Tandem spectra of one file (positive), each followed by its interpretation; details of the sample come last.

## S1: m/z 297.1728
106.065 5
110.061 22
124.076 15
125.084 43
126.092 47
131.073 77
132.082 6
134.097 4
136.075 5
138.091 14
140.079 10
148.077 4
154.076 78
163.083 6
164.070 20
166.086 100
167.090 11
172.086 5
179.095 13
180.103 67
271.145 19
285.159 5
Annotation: Low-mass fragments fit 132.082 C9H10N+, 106.065 C7H8N+. No confident formula. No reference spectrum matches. Observed at 5.7 min.

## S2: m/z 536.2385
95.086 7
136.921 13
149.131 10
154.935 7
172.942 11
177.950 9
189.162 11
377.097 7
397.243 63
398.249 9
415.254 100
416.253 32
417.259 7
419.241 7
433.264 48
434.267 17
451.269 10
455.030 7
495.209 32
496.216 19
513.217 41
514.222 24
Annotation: Candidate ion formulas, none certain: C28H39KN3O3S+ (77% of fragment height). If right, neutral C28H39N3O3S, [M+K]+. Assuming C28H39KN3O3S+: fragment formulas: 495.209 C26H36KN2O3S+, 433.264 C26H38KN2O+, 415.254 C26H36KN2+, 377.097 C21H22KO2S+, 189.162 C9H21N2O2+, 172.942 C2H2KN2O3S+, 95.086 C7H11+. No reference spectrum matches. Observed at 6.0 min.

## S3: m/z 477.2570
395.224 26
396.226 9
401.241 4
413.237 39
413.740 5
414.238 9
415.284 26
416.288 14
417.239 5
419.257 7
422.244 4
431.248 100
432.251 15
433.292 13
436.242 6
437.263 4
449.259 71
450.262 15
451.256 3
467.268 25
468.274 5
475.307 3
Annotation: Precursor loses CO to 449.259, CH2O2 to 431.248, CH2O2 + H2O to 413.237. No confident formula. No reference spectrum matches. Observed at 6.3 min.

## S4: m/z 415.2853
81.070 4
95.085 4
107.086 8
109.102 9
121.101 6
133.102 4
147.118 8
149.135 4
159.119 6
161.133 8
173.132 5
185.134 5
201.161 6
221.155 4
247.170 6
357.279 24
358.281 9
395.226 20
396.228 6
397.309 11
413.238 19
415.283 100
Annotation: Likely ChenoDeoxyCholic acid, CC(CCC(=O)O)C1CCC2C3C(O)CC4CC(O)CCC4(C)C3CCC12C or a close isomer (C24H40O4, [M+Na]+). Observed at 6.3 min.
Possible structures for C24H40O4 [M+Na]+ (probability): Deoxycholic acid, CC(CCC(=O)O)C1CCC2C3CCC4CC(O)CCC4(C)C3CC(O)C12C, p=0.30; ChenoDeoxyCholic acid, CC(CCC(=O)O)C1CCC2C3C(O)CC4CC(O)CCC4(C)C3CCC12C, p=0.06; CC(CCC(=O)O)C1CCC2C3CCC4CC(O)CCC4(C)C3C(O)CC12C, p=0.05; Hyodeoxycholic acid, CC(CCC(=O)O)C1CCC2C3CC(O)C4CC(O)CCC4(C)C3CCC12C, p=0.03; other, p=0.56
Peaks: 81.070 = C6H9+; 95.085 = C7H11+; 107.086 = C8H11+; 109.102 = C8H13+; 121.101 = C9H13+; 133.102 = C10H13+; 147.118 = C11H15+; 161.133 = C12H17+; 185.134 = C14H17+; 221.155 = C14H21O2+; 247.170 = C16H23O2+; 415.283 = precursor

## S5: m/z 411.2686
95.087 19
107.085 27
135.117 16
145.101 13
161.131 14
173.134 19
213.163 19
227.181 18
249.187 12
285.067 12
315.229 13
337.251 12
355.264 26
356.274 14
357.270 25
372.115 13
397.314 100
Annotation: Low-mass fragments fit 173.134 C13H17+, 135.117 C10H15+, 95.087 C7H11+. No confident formula. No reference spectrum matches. Observed at 6.4 min.

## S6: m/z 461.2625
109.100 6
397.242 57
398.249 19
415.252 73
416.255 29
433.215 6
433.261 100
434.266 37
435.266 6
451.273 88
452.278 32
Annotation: Precursor loses CH2O2 to 415.252, CH2O2 + H2O to 397.242. No confident formula. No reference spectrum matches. Observed at 7.4 min.

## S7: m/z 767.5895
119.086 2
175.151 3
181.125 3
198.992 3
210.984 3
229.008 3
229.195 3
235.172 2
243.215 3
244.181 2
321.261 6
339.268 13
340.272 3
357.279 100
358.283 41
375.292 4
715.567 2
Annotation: Tentatively CC(CCC(=O)OC1CCC2(C)C(CCC3C2CC(O)C2(C)C(C(C)CCC(=O)O)CCC32)C1)C1CCC2C3CCC4CC(O)CCC4(C)C3CC(O)C12C or a related isomer (C48H78O7, [M+H]+). Observed at 9.6 min.
Possible structures for C48H78O7 [M+H]+ (probability): CC(CCC(=O)OC1CCC2(C)C(C1)CC(O)C1C2CCC2(C)C(C(C)CCC(=O)O)CCC12)C1CCC2C3C(O)CC4CC(O)CCC4(C)C3CCC12C, p=0.12; CC(CCC(=O)OC1CCC2(C)C(CCC3C2CC(O)C2(C)C(C(C)CCC(=O)O)CCC32)C1)C1CCC2C3CCC4CC(O)CCC4(C)C3CC(O)C12C, p=0.08; CC(CCC(=O)O)C1CCC2C3C(O)CC4CC(OC(=O)CCC(C)C5CCC6C7CCC8CC(O)CCC8(C)C7CC(O)C56C)CCC4(C)C3CCC12C, p=0.03; CC(CCC(=O)OC1CCC2(C)C(C1)CC(O)C1C2CCC2(C)C(C(C)CCC(=O)O)CCC12)C1CCC2C3CC(O)C4CC(O)CCC4(C)C3CCC12C, p=0.03; CC(CCC(=O)OC1CC2CC(O)CCC2(C)C2CCC3(C)C(C(C)CCC(=O)O)CCC3C12)C1CCC2C3C(O)CC4CC(O)CCC4(C)C3CCC12C, p=0.03; other, p=0.71
Peaks: 321.261 = C24H33+; 339.268 = C24H35O+; 357.279 = C24H37O2+

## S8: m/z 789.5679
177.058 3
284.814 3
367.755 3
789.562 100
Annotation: Ion formula C48H78NaO7+; adduct and structure open. This ion alone may not settle the call. Observed at 9.6 min.

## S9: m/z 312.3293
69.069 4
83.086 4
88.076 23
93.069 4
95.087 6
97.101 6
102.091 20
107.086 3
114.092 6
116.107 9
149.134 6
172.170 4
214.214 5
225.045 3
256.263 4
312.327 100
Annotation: Tentatively Icosanamide, CCCCCCCCCCCCCCCCCCCC(N)=O or a related isomer (C20H41NO, [M+H]+). Observed at 9.9 min.
Possible structures for C20H41NO [M+H]+ (probability): Icosanamide, CCCCCCCCCCCCCCCCCCCC(N)=O, p=0.25; other, p=0.75
Peaks: 69.069 = C5H9+; 83.086 = C6H11+; 88.076 = C4H10NO+; 93.069 = C7H9+; 95.087 = C7H11+; 97.101 = C7H13+; 102.091 = C5H12NO+; 107.086 = C8H11+; 114.092 = C6H12NO+; 116.107 = C6H14NO+; 149.134 = C11H17+; 172.170 = C10H22NO+; 256.263 = C16H34NO+; 312.327 = precursor

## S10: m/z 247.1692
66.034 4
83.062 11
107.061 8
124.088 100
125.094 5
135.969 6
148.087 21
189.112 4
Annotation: Tentative composition C12H19N6+. Observed at 9.9 min.
Peaks: 83.062 = C4H7N2+; 107.061 = C6H7N2+; 124.088 = C6H10N3+; 148.087 = C8H10N3+

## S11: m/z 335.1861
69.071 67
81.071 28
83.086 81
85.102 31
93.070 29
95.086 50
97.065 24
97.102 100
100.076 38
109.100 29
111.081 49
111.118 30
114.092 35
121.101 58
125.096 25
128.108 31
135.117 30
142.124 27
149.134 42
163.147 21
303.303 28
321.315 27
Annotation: Tentative composition C14H27N2O7+. The call may need more than this one scan. Observed at 10.4 min.
Peaks: 69.071 = C5H9+; 81.071 = C6H9+; 83.086 = C6H11+; 85.102 = C6H13+; 93.070 = C7H9+; 95.086 = C7H11+; 97.065 = C6H9O+; 97.102 = C7H13+; 100.076 = C5H10NO+; 111.081 = C7H11O+; 111.118 = C8H15+; 114.092 = C6H12NO+; 121.101 = C9H13+; 125.096 = C8H13O+; 128.108 = C7H14NO+; 135.117 = C10H15+; 142.124 = C8H16NO+

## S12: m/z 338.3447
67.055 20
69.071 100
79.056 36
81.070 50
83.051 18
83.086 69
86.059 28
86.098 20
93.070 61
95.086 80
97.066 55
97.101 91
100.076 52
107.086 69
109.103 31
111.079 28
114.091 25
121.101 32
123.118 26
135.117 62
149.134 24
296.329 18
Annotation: Likely formula C22H43NO ([M+H]+, ion C22H44NO+). Observed at 10.4 min.
Peaks: 67.055 = C5H7+; 69.071 = C5H9+; 79.056 = C6H7+; 81.070 = C6H9+; 83.086 = C6H11+; 86.059 = C4H8NO+; 86.098 = C5H12N+; 93.070 = C7H9+; 95.086 = C7H11+; 97.066 = C6H9O+; 97.101 = C7H13+; 100.076 = C5H10NO+; 107.086 = C8H11+; 109.103 = C8H13+; 114.091 = C6H12NO+; 121.101 = C9H13+; 123.118 = C9H15+; 135.117 = C10H15+; 149.134 = C11H17+

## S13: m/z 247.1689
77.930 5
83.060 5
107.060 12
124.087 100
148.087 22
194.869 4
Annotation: Tentative composition C12H19N6+. Observed at 10.4 min.
Peaks: 83.060 = C4H7N2+; 107.060 = C6H7N2+; 124.087 = C6H10N3+; 148.087 = C8H10N3+

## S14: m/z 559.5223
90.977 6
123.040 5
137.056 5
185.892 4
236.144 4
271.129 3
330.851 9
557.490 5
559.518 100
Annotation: Ion formula C34H68N2NaO2+; adduct and structure open. This ion alone may not settle the call. Observed at 10.8 min.

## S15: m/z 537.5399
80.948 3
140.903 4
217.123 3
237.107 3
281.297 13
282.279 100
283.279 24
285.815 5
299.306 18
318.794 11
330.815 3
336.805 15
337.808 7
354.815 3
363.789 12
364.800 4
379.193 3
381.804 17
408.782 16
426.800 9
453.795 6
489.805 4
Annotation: Tentatively N-[2-(hexadecanoylamino)ethyl]hexadecanamide, CCCCCCCCCCCCCCCC(=O)NCCNC(=O)CCCCCCCCCCCCCCC or a related isomer (C34H68N2O2, [M+H]+). Observed at 10.9 min.
Possible structures for C34H68N2O2 [M+H]+ (probability): N-[2-(hexadecanoylamino)ethyl]hexadecanamide, CCCCCCCCCCCCCCCC(=O)NCCNC(=O)CCCCCCCCCCCCCCC, p=0.64; other, p=0.36
Peaks: 281.297 = C18H37N2+; 282.279 = C18H36NO+; 299.306 = C18H39N2O+

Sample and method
Organism or sample type: Homo sapiens
MS platform: maXis
Study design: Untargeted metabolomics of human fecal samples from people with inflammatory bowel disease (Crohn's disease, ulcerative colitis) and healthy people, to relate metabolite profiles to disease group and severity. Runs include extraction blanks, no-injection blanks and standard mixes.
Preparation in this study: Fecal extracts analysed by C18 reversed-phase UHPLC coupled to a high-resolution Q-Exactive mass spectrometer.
Clinical group: Crohn's disease
Material: feces
Project: IBD Severity Part 2 Human Samples
